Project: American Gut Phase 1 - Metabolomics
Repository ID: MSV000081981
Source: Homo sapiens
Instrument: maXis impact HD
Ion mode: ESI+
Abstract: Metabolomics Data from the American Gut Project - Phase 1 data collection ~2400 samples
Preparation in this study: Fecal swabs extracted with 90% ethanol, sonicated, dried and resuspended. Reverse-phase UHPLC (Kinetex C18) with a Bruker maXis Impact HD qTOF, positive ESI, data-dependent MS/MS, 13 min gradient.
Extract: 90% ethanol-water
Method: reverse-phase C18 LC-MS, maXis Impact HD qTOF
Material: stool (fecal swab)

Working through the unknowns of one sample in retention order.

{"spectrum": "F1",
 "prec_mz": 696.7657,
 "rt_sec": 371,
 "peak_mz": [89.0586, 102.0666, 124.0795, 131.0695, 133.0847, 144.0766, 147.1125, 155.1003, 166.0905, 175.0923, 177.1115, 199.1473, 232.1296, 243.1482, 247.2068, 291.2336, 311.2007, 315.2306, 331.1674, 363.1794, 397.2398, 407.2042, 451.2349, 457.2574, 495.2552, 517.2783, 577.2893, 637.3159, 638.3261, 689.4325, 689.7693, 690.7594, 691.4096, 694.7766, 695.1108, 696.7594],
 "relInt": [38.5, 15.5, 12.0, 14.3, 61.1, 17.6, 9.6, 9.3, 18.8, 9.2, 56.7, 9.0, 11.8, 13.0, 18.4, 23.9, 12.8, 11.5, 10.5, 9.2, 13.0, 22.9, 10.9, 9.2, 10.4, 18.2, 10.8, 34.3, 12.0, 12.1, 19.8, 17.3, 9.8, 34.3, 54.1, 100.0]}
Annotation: Low-mass fragments fit 147.1125 C6H15N2O2+, 89.0586 C4H9O2+. Commonly read as 89.0586 (polyethylene glycol unit), though other structures fit.

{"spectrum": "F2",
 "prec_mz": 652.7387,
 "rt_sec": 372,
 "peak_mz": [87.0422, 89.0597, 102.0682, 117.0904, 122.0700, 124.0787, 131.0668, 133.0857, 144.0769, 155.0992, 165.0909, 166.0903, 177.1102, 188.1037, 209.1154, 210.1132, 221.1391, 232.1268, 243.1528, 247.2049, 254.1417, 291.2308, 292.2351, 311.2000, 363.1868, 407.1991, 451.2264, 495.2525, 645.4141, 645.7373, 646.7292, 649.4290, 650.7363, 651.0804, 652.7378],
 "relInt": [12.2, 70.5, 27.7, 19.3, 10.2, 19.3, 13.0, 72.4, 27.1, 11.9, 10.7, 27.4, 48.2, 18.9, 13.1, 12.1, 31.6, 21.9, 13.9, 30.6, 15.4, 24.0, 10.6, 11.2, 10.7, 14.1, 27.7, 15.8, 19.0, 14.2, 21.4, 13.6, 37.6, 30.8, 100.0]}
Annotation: Low-mass fragments fit 133.0857 C6H13O3+, 89.0597 C4H9O2+. Commonly read as 133.0857 (polyethylene glycol unit), 89.0597 (polyethylene glycol unit), though other structures fit.

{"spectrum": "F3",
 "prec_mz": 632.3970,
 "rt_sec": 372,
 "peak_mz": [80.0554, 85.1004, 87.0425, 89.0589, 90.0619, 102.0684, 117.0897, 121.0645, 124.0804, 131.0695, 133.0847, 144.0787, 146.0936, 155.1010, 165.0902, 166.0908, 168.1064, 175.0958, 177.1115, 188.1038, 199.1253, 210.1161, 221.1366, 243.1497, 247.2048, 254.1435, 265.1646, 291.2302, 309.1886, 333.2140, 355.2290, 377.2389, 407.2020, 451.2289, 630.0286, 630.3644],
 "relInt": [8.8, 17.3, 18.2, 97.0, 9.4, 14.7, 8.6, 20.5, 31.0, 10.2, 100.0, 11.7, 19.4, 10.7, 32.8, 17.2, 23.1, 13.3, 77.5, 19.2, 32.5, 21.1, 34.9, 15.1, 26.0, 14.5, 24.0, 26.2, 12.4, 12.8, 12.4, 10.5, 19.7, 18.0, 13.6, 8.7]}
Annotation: Ion formula probably C32H58NO11+. This scan alone may not settle the call. (p = 0.75).
Assigned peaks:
- 85.1004: C6H13+
- 89.0589: C4H9O2+
- 117.0897: C6H13O2+
- 121.0645: C8H9O+
- 131.0695: C6H11O3+
- 133.0847: C6H13O3+
- 165.0902: C10H13O2+
- 175.0958: C8H15O4+
- 221.1366: C10H21O5+
- 247.2048: C17H27O+
- 265.1646: C12H25O6+
- 291.2302: C19H31O2+
- 309.1886: C14H29O7+

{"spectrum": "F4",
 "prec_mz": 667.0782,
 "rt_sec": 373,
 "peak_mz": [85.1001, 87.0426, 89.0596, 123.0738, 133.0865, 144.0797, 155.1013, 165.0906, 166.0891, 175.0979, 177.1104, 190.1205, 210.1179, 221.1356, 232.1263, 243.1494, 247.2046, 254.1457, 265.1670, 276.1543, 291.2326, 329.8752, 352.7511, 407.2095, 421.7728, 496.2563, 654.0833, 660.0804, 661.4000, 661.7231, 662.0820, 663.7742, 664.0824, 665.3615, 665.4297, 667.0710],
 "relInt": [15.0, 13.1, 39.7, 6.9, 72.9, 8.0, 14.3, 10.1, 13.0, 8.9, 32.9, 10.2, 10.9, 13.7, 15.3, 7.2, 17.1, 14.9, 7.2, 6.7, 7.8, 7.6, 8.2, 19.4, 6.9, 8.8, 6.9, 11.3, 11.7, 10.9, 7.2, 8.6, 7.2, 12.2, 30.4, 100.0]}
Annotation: Low-mass fragments fit 144.0797 C10H10N+, 89.0596 C4H9O2+. Commonly read as 89.0596 (polyethylene glycol unit), though other structures fit.

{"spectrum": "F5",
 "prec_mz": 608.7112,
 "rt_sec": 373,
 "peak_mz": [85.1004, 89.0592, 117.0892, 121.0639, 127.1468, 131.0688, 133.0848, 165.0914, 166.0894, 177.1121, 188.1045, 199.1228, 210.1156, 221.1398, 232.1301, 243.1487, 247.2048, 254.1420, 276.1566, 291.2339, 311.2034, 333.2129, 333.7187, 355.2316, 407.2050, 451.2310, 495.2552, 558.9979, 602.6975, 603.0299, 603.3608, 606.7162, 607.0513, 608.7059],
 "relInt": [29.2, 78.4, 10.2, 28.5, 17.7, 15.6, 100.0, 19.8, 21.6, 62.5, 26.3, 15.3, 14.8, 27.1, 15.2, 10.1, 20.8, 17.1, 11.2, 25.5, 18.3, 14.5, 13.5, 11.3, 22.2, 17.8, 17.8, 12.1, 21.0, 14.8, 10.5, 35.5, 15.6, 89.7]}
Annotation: Low-mass fragments fit 165.0914 C10H13O2+, 89.0592 C4H9O2+, 85.1004 C6H13+. Commonly read as 89.0592 (polyethylene glycol unit), though other structures fit.

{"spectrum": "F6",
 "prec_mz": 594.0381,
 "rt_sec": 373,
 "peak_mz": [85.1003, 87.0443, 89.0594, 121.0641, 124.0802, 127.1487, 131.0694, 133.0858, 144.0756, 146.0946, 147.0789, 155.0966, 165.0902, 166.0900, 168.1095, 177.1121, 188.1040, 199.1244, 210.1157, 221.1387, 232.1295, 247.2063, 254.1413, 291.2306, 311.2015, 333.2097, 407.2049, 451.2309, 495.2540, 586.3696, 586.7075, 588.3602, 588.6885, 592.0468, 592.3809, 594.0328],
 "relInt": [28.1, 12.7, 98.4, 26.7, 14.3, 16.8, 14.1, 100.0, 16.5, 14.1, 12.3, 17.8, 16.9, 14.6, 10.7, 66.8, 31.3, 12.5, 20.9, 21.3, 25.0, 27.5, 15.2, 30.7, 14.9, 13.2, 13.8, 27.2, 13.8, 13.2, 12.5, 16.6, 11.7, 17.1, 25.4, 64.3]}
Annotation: Low-mass fragments fit 144.0756 C5H10N3O2+, 133.0858 C6H13O3+, 89.0594 C4H9O2+, 87.0443 C4H7O2+, 85.1003 C6H13+. Commonly read as 133.0858 (polyethylene glycol unit), 89.0594 (polyethylene glycol unit), though other structures fit.

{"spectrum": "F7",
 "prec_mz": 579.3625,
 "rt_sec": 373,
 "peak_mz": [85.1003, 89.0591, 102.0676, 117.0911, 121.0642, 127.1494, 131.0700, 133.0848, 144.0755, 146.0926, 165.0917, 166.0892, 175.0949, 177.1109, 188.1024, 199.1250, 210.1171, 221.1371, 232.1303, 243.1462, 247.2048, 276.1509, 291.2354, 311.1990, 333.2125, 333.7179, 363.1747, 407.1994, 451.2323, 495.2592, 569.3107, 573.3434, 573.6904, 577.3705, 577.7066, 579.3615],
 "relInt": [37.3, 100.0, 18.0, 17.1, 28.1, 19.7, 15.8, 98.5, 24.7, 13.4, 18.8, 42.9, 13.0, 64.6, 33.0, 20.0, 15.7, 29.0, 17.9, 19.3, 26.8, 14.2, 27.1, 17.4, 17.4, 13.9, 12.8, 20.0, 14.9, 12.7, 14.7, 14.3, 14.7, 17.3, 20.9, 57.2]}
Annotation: Low-mass fragments fit 131.0700 C6H11O3+, 117.0911 C6H13O2+, 89.0591 C4H9O2+, 85.1003 C6H13+. Commonly read as 89.0591 (polyethylene glycol unit), though other structures fit.

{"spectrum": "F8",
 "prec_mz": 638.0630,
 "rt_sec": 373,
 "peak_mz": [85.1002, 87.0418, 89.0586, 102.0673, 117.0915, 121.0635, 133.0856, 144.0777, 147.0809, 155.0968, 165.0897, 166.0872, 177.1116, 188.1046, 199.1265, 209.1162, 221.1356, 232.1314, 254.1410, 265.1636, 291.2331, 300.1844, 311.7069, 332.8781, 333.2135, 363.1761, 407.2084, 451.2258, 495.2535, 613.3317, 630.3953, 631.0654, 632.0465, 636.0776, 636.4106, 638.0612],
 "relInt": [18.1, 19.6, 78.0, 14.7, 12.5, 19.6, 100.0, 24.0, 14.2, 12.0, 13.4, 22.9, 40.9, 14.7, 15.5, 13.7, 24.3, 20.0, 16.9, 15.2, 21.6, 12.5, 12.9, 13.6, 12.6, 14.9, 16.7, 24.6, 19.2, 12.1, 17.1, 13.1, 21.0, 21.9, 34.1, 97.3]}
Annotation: Low-mass fragments fit 133.0856 C6H13O3+, 117.0915 C6H13O2+, 89.0586 C4H9O2+, 85.1002 C6H13+. Commonly read as 133.0856 (polyethylene glycol unit), 89.0586 (polyethylene glycol unit), though other structures fit.

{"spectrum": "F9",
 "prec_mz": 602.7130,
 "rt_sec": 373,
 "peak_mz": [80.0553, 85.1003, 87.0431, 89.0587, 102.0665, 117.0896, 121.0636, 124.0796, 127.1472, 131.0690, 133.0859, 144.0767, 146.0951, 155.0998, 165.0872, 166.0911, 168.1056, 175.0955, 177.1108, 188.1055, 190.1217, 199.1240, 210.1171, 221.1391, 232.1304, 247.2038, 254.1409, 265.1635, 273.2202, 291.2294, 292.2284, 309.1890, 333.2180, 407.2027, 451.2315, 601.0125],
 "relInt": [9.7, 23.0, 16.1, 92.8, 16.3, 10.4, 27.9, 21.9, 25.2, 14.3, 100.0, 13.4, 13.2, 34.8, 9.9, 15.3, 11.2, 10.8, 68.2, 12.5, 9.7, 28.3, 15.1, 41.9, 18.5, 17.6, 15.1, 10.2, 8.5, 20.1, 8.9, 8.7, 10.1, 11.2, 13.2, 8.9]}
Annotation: Low-mass fragments fit 133.0859 C6H13O3+, 127.1472 C9H19+, 89.0587 C4H9O2+, 87.0431 C4H7O2+, 85.1003 C6H13+. Commonly read as 133.0859 (polyethylene glycol unit), 89.0587 (polyethylene glycol unit), though other structures fit.

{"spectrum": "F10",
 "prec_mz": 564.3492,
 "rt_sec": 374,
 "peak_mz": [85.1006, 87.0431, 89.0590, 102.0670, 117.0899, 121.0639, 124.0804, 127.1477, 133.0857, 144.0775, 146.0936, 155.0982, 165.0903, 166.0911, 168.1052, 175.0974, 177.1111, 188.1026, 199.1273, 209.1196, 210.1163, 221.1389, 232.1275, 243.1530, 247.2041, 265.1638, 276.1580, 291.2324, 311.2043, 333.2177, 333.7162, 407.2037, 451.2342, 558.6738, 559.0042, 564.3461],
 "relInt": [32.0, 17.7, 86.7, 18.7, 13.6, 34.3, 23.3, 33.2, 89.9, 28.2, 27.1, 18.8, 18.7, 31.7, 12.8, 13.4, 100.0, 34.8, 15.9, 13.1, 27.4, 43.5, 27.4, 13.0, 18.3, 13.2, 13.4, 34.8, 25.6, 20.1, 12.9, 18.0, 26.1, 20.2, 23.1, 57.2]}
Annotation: Low-mass fragments fit 133.0857 C6H13O3+, 127.1477 C9H19+, 89.0590 C4H9O2+, 87.0431 C4H7O2+, 85.1006 C6H13+. Commonly read as 133.0857 (polyethylene glycol unit), 89.0590 (polyethylene glycol unit), though other structures fit.

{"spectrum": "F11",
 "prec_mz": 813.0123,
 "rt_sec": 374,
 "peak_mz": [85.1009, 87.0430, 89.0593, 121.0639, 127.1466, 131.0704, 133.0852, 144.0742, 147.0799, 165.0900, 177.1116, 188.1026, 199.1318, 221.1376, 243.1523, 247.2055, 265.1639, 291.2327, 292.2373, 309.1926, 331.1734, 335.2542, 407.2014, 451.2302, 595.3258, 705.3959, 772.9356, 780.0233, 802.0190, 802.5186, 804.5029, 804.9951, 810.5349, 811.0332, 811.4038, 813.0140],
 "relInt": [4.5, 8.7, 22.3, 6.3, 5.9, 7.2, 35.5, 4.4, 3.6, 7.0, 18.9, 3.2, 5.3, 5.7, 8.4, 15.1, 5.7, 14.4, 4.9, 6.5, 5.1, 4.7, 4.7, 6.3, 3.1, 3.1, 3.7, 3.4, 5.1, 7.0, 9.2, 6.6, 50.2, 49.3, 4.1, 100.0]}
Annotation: Low-mass fragments fit 131.0704 C6H11O3+, 89.0593 C4H9O2+, 87.0430 C4H7O2+, 85.1009 C6H13+. Commonly read as 89.0593 (polyethylene glycol unit), though other structures fit.

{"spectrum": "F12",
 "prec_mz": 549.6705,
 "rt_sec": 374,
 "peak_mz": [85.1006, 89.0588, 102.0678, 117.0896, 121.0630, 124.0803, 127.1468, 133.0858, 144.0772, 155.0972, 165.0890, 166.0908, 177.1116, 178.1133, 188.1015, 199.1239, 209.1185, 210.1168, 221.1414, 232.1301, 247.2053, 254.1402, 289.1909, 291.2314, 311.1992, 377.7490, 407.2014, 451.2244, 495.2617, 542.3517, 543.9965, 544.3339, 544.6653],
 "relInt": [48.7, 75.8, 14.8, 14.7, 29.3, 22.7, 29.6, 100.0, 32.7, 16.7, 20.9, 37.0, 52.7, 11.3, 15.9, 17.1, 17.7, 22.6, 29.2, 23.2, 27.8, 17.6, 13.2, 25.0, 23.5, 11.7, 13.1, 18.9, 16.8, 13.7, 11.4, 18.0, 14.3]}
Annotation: Low-mass fragments fit 133.0858 C6H13O3+, 89.0588 C4H9O2+, 85.1006 C6H13+. Commonly read as 133.0858 (polyethylene glycol unit), 89.0588 (polyethylene glycol unit), though other structures fit.

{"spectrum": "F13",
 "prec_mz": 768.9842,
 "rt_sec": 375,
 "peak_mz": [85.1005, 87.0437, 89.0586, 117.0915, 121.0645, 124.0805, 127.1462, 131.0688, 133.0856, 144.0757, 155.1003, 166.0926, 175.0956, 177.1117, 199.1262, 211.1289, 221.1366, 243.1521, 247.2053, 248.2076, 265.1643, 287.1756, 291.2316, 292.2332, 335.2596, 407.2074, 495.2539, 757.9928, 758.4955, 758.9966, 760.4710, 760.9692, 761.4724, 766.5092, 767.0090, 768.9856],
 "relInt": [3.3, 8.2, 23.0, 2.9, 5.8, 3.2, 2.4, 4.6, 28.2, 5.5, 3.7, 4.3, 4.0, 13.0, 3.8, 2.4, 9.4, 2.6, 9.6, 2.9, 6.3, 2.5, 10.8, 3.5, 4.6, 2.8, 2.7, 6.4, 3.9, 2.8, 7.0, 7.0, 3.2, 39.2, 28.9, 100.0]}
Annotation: Low-mass fragments fit 144.0757 C5H10N3O2+, 133.0856 C6H13O3+, 121.0645 C8H9O+, 117.0915 C6H13O2+, 89.0586 C4H9O2+, 87.0437 C4H7O2+, 85.1005 C6H13+. Commonly read as 133.0856 (polyethylene glycol unit), 89.0586 (polyethylene glycol unit), though other structures fit.

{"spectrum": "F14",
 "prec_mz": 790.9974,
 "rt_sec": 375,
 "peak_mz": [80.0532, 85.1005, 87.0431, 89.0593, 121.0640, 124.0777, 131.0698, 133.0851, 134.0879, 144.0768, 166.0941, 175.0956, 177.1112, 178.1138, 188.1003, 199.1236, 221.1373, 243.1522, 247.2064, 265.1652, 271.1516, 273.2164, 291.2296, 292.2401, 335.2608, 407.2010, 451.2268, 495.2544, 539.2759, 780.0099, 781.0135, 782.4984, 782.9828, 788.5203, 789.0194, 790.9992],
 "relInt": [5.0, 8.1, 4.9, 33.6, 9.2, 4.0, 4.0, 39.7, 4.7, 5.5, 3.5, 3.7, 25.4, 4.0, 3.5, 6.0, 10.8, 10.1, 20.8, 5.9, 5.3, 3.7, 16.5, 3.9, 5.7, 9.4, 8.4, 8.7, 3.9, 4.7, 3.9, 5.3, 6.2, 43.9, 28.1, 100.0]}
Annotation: Low-mass fragments fit 89.0593 C4H9O2+, 87.0431 C4H7O2+, 85.1005 C6H13+. Commonly read as 89.0593 (polyethylene glycol unit), though other structures fit.

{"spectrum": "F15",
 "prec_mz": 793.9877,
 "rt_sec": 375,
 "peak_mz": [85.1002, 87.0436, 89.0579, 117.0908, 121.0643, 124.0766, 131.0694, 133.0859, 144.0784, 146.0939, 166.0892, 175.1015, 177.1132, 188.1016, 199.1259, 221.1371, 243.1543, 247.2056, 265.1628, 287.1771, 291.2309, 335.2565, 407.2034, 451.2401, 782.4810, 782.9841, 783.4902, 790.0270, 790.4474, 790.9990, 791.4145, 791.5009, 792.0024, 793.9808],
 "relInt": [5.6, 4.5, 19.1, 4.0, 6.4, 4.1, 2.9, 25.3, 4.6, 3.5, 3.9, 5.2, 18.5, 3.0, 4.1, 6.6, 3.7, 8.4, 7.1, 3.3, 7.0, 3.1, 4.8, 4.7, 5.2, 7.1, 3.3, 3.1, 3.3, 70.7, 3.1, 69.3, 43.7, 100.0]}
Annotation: Low-mass fragments fit 133.0859 C6H13O3+, 117.0908 C6H13O2+, 87.0436 C4H7O2+, 85.1002 C6H13+. Commonly read as 133.0859 (polyethylene glycol unit), though other structures fit.
